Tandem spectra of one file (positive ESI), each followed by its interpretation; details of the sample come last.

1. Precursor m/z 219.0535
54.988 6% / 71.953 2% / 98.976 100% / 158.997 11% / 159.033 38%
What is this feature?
Reads as metal adduct ion. Retention 2.9 min.

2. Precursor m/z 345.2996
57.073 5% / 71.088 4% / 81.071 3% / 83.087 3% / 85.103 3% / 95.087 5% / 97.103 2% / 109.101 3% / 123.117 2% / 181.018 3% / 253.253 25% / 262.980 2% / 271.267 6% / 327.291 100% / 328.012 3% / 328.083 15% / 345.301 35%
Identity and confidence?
Ion C20H41O4+, likely [M+H]+ of C20H40O4; structure open. A better scan would help confirm this. Retention 3.1 min.
Peaks:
- 253.253: C17H33O+ loss of C3H8O3
- 327.291: C20H39O3+ loss of H2O
- 345.301: C20H41O4+ precursor

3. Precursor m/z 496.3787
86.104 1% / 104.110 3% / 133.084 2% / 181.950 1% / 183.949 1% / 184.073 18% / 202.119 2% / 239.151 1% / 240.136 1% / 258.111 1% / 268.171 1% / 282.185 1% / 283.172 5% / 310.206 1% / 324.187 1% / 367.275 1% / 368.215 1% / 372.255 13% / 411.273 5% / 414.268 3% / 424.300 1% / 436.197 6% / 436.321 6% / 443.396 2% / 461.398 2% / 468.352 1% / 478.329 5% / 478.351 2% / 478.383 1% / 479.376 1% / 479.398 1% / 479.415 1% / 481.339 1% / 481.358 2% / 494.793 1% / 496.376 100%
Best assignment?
Best ion formula, uncertain: C25H55NO6P+. A better scan would help confirm this. Retention 3.1 min.

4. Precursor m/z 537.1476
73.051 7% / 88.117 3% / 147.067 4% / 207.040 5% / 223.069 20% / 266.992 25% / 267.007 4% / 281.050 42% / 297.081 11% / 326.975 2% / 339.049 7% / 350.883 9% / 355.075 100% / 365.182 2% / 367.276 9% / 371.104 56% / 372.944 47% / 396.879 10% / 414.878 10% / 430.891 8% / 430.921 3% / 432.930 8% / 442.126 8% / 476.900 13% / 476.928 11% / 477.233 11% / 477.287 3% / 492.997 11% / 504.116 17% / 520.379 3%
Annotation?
Reads as siloxane background ion. A better scan would help confirm this. Retention 3.0 min.

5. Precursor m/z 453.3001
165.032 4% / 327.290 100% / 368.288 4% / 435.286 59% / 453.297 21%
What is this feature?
Ion C22H46O7P+, likely [M+H]+ of C22H45O7P; structure open. Class: Glycerophospholipids. Retention 3.2 min.
Peaks:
- 327.290: C20H39O3+
- 435.286: C22H44O6P+ loss of H2O
- 453.297: C22H46O7P+ precursor
Structure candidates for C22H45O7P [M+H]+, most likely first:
- 15% CCCCCCCCCCCCCCCCC(=O)OCC(O)COP(=O)(OC)OC (in silico)
- 85% not listed

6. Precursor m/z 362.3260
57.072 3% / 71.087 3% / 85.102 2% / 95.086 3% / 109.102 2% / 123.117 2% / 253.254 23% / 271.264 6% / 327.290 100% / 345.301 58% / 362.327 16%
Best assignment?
Probably MG 17:0, C20H40O4, as [M+NH4]+. Retention 3.1 min.
Peaks:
- 253.254: C17H33O+
- 271.264: C17H35O2+ loss of C3H9NO2
- 327.290: C20H39O3+ loss of H2O + NH3
- 345.301: C20H41O4+ loss of NH3
- 362.327: C20H44NO4+ precursor

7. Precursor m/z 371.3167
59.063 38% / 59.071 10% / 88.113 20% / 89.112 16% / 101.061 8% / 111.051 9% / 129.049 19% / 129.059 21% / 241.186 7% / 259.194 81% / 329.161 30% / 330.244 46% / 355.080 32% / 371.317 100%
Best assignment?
Best ion formula, uncertain: C22H43O4+. The call may need more than this one scan. Retention 3.1 min.

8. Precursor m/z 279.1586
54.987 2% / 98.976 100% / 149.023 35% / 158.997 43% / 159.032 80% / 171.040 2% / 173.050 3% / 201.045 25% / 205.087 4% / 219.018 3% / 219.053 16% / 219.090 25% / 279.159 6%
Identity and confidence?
Best ion formula, uncertain: C16H23O4+. May be an in-source fragment. Much of the strong signal is not assigned to this ion. Retention 3.2 min.

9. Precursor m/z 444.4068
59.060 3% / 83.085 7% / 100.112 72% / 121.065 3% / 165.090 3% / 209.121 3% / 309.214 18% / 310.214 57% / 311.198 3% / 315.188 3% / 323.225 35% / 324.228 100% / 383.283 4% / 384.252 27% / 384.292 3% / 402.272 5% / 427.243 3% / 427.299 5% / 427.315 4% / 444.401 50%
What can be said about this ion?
By mass alone: 100.112 C6H14N+, 83.085 C6H11+. No formula scored well. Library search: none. Retention 3.1 min.

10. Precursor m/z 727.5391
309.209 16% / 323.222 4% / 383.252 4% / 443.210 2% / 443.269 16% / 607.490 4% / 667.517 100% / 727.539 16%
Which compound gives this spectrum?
Precursor loses C2H4O2 to 667.517. Ranked ion formulas (unconfirmed): C40H76N2O7P+ (96% of fragment height). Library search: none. Retention 3.2 min.

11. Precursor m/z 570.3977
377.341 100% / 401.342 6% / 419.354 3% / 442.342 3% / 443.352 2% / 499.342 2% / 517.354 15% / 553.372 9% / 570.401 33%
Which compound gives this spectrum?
Tentatively CCCCCCCCCCCCCCCCCCCc1cc(O)cc(OC2OC(C(=O)O)C(O)C(O)C2O)c1 or a related isomer (C31H52O8, [M+NH4]+). Retention 2.9 min.
Peaks:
- 377.341: C25H45O2+
- 401.342: C27H45O2+
- 517.354: C31H49O6+ loss of 2 H2O + NH3
- 553.372: C31H53O8+ loss of NH3
- 570.401: C31H56NO8+ precursor
Structure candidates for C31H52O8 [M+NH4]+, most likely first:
- 70% CCCCCCCCCCCCCCCCCCCc1cc(O)cc(OC2OC(C(=O)O)C(O)C(O)C2O)c1
- 30% not listed

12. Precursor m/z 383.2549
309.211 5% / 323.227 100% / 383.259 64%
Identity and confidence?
Best ion formula, uncertain: C20H40KO4+. This ion alone may not settle the call. Retention 3.1 min.

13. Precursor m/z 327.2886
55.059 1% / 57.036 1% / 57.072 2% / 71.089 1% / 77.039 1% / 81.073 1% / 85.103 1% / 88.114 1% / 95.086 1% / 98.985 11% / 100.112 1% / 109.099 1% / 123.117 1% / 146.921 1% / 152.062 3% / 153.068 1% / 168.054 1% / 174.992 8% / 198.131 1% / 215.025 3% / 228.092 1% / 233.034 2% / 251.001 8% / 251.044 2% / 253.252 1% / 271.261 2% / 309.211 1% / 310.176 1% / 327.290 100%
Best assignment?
By mass alone: 100.112 C6H14N+, 95.086 C7H11+, 85.103 C6H13+, 77.039 C6H5+. No formula scored well. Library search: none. Retention 3.1 min.

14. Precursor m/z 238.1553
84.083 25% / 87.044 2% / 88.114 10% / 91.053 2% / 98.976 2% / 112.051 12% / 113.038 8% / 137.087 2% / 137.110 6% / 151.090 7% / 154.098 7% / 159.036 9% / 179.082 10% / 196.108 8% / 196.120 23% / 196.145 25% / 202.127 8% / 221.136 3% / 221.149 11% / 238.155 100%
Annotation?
Precursor loses C2H2O to 196.145, C3H6 to 196.108, C3H9N to 179.082. By mass alone: 87.044 C4H7O2+. No formula scored well. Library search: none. Retention 3.2 min.

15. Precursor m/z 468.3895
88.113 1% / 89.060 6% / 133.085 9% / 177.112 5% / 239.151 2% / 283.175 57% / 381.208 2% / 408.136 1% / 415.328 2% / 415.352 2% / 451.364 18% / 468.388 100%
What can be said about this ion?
Tentatively Hexaethylene glycol monododecyl ether, CCCCCCCCCCCCOCCOCCOCCOCCOCCOCCO or a related isomer (C24H50O7, [M+NH4]+). Class: Organooxygen compounds. Retention 3.0 min.
Peaks:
- 283.175: C12H27O7+
- 451.364: C24H51O7+ loss of NH3
- 468.388: C24H54NO7+ precursor
Structure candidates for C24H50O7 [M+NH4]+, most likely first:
- 27% Hexaethylene glycol monododecyl ether, CCCCCCCCCCCCOCCOCCOCCOCCOCCOCCO
- 4% CCCCCCCCCCC(C)OCCOCCOCCOCCOCCOCCO (in silico)
- 3% CCCCCCCC(CCCC)OCCOCCOCCOCCOCCOCCO
- 66% not listed

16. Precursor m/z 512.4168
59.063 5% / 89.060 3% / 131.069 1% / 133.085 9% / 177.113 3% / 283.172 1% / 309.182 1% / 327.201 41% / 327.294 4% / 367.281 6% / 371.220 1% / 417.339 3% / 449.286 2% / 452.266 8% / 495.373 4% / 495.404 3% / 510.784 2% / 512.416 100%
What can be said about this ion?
Ion C26H58NO8+, likely [M+NH4]+ of C26H54O8; structure open. Class: Organooxygen compounds. A better scan would help confirm this. Retention 3.2 min.
Peaks:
- 89.060: C4H9O2+
- 133.085: C6H13O3+
- 177.113: C8H17O4+
- 327.201: C14H31O8+
- 512.416: C26H58NO8+ precursor
Structure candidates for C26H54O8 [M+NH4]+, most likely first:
- 14% Dodecylheptaglycol, CCCCCCCCCCCCOCCOCCOCCOCCOCCOCCOCCO
- 6% CCCCCCCCCCC(C)OCCOCCOCCOCCOCCOCCOCCO (in silico)
- 5% CCCCCCCC(CCCC)OCCOCCOCCOCCOCCOCCOCCO
- 75% not listed

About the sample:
Organism or sample type: Rattus norvegicus
Method: RP LC-QTOF
Material: plasma
Title: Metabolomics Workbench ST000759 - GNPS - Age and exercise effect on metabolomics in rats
